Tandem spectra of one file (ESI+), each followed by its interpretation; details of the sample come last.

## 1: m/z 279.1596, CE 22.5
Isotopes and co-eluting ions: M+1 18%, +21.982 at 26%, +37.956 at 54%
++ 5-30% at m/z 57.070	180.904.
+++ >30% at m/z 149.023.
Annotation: Likely formula C16H22O4 ([M+H]+, ion C16H23O4+). Class: Benzene and substituted derivatives. It comes off at 1.0 min.
Assigned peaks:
57.070: C4H9+
149.023: C8H5O3+
Chance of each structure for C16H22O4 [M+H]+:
Dibutyl phthalate, CCCCOC(=O)c1ccccc1C(=O)OCCCC 0.38
Butyl isobutyl phthalate, CCCCOC(=O)c1ccccc1C(=O)OCC(C)C 0.11
Octyl hydrogen phthalate, CCCCCCCCOC(=O)c1ccccc1C(=O)O 0.07
Diisobutyl phthalate, CC(C)COC(=O)c1ccccc1C(=O)OCC(C)C 0.04
none of these 0.40

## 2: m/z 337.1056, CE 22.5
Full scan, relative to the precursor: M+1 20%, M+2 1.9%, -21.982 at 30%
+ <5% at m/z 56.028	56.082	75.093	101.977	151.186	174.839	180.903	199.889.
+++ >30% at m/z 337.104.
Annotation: Ion formula probably C18H18NaO5+. This ion alone may not settle the call. It comes off at 1.1 min.

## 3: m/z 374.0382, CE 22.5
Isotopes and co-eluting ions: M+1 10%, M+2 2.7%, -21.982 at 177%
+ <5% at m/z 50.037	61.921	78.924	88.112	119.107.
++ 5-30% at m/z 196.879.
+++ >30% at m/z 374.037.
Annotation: Reads as inorganic or metal-containing ion. A better scan would help confirm this. It comes off at 0.8 min.

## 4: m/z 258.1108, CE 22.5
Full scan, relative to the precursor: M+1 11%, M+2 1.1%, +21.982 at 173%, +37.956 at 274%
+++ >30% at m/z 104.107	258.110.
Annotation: Small ions: 104.107 C5H14NO+. Candidate ion formulas, none certain: C8H21NO6P+, score 0.49. It comes off at 0.8 min.

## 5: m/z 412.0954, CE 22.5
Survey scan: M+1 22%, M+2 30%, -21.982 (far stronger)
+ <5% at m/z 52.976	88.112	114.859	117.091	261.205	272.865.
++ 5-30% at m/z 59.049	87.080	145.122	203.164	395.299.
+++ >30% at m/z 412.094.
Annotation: Small ions: 117.091 C6H13O2+, 88.112 C5H14N+, 59.049 C3H7O+. It comes off at 1.0 min.

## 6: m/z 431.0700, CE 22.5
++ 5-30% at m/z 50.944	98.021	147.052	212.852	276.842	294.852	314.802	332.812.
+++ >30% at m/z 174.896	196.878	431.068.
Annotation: Reads as inorganic or metal-containing ion. It comes off at 1.0 min.

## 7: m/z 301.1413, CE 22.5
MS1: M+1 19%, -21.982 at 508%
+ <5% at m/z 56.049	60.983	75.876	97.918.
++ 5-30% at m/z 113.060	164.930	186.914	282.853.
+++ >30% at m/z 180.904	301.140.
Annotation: Ion formula C16H22NaO4+; adduct and structure open. This ion alone may not settle the call. It comes off at 0.9 min.

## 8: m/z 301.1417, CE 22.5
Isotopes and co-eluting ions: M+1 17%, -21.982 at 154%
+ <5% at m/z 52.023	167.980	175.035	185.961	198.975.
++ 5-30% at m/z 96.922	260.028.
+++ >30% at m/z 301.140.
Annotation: Ion formula probably C16H22NaO4+. This ion alone may not settle the call. It comes off at 0.7 min.

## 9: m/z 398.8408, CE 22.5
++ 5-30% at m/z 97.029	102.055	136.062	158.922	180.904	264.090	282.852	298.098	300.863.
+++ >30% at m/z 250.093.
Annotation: Small ions: 102.055 C4H8NO2+. The spectrum may be mixed. It comes off at 1.3 min.

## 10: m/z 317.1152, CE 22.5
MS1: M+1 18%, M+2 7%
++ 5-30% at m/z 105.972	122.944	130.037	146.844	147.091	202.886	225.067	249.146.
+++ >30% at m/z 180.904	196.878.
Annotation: Ion formula C16H22KO4+; adduct and structure open. This ion alone may not settle the call. Much of the strong signal is not assigned to this ion. It comes off at 0.9 min.

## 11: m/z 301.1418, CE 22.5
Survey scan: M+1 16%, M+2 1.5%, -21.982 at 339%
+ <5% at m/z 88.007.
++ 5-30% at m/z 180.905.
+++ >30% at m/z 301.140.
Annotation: Ion formula C16H22NaO4+; adduct and structure open. This ion alone may not settle the call. It comes off at 1.2 min.

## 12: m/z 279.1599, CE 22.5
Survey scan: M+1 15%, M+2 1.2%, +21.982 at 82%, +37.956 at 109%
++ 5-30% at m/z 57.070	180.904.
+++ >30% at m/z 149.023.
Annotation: Likely formula C16H22O4 ([M+H]+, ion C16H23O4+). Class: Benzene and substituted derivatives. It comes off at 0.8 min.
Assigned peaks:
57.070: C4H9+
149.023: C8H5O3+
Chance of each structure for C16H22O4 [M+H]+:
Dibutyl phthalate, CCCCOC(=O)c1ccccc1C(=O)OCCCC 0.30
Diisobutyl phthalate, CC(C)COC(=O)c1ccccc1C(=O)OCC(C)C 0.09
none of these 0.61

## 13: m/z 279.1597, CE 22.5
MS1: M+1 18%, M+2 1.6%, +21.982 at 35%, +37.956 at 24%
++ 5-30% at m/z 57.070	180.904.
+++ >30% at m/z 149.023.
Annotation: Likely formula C16H22O4 ([M+H]+, ion C16H23O4+). Class: Benzene and substituted derivatives. It comes off at 1.3 min.
Assigned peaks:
57.070: C4H9+
149.023: C8H5O3+
Chance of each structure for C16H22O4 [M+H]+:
Dibutyl phthalate, CCCCOC(=O)c1ccccc1C(=O)OCCCC 0.38
Butyl isobutyl phthalate, CCCCOC(=O)c1ccccc1C(=O)OCC(C)C 0.11
Octyl hydrogen phthalate, CCCCCCCCOC(=O)c1ccccc1C(=O)O 0.07
Diisobutyl phthalate, CC(C)COC(=O)c1ccccc1C(=O)OCC(C)C 0.04
none of these 0.40

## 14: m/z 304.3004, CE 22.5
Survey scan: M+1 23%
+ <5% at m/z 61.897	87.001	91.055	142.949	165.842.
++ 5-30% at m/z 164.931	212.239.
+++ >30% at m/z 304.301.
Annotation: Ion formula probably C21H38N+. It comes off at 1.2 min.

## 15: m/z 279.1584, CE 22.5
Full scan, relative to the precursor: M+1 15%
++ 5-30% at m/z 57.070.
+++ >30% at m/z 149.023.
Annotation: Likely formula C16H22O4 ([M+H]+, ion C16H23O4+). Class: Benzene and substituted derivatives. It comes off at 0.5 min.
Assigned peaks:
57.070: C4H9+
149.023: C8H5O3+
Chance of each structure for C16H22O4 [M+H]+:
Dibutyl phthalate, CCCCOC(=O)c1ccccc1C(=O)OCCCC 0.44
Diisobutyl phthalate, CC(C)COC(=O)c1ccccc1C(=O)OCC(C)C 0.09
Octyl hydrogen phthalate, CCCCCCCCOC(=O)c1ccccc1C(=O)O 0.06
Butyl isobutyl phthalate, CCCCOC(=O)c1ccccc1C(=O)OCC(C)C 0.05
none of these 0.36

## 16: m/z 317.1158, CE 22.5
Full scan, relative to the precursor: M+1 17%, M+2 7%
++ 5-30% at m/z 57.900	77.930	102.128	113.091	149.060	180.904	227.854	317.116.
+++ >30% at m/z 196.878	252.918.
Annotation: Ion formula C16H22KO4+; adduct and structure open. This ion alone may not settle the call. Much of the strong signal is not assigned to this ion. It comes off at 1.0 min.

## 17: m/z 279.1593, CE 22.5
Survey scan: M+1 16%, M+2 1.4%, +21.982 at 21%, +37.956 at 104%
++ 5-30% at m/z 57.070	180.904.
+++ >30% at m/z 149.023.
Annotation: Likely formula C16H22O4 ([M+H]+, ion C16H23O4+). Class: Benzene and substituted derivatives. It comes off at 0.9 min.
Assigned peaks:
57.070: C4H9+
149.023: C8H5O3+
Chance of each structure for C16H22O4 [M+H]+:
Dibutyl phthalate, CCCCOC(=O)c1ccccc1C(=O)OCCCC 0.38
Butyl isobutyl phthalate, CCCCOC(=O)c1ccccc1C(=O)OCC(C)C 0.09
Octyl hydrogen phthalate, CCCCCCCCOC(=O)c1ccccc1C(=O)O 0.06
Diisobutyl phthalate, CC(C)COC(=O)c1ccccc1C(=O)OCC(C)C 0.03
none of these 0.44

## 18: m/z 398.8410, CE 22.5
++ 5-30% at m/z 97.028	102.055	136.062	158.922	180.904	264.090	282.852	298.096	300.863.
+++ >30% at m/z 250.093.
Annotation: Small ions: 102.055 C4H8NO2+. The spectrum may be mixed. It comes off at 1.1 min.

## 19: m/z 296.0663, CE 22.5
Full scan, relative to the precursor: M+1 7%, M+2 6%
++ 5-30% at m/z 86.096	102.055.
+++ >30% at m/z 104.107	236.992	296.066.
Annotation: [M+K]+ of C8H20NO6P, probably Glycero-3-phosphocholine, C[N+](C)(C)CCOP(=O)([O-])OCC(O)CO. Class: Glycerophospholipids. It comes off at 0.8 min.
Assigned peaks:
86.096: C5H12N+
102.055: C4H8NO2+
104.107: C5H14NO+ choline
236.992: C5H11KO6P+ (*CCOP(=O)([O-])OCC(O)CO)
296.066: C8H20KNO6P+ (precursor)
Chance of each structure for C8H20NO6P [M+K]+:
Glycero-3-phosphocholine, C[N+](C)(C)CCOP(=O)([O-])OCC(O)CO 0.87
none of these 0.13

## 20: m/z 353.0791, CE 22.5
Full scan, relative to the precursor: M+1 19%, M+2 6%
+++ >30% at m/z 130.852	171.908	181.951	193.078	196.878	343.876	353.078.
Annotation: Ion formula C18H18KO5+; adduct and structure open. This ion alone may not settle the call. Much of the strong signal is not assigned to this ion. It comes off at 0.9 min.

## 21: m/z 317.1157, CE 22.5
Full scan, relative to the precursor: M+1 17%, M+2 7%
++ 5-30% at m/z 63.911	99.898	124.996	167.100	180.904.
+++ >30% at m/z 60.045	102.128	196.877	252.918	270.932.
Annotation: Ion formula C16H22KO4+; adduct and structure open. This ion alone may not settle the call. Much of the strong signal is not assigned to this ion. It comes off at 1.2 min.

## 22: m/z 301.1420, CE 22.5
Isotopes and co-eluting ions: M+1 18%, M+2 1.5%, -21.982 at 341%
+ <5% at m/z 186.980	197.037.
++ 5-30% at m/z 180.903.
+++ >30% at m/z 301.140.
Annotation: Ion formula C16H22NaO4+; adduct and structure open. This ion alone may not settle the call. It comes off at 1.1 min.

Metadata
Source: Homo sapiens
Mass spectrometer: Thermo Q Exactive Orbitrap
Study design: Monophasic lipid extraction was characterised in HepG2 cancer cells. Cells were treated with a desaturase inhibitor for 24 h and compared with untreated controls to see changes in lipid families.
Run details: time: 24 h; material: HepG2 cells; method: Reversed phase; Acquity CSH C18 (100 x 2.1mm, 1.7um); strain: HepG2; treatment: desaturase inhibitor
Study: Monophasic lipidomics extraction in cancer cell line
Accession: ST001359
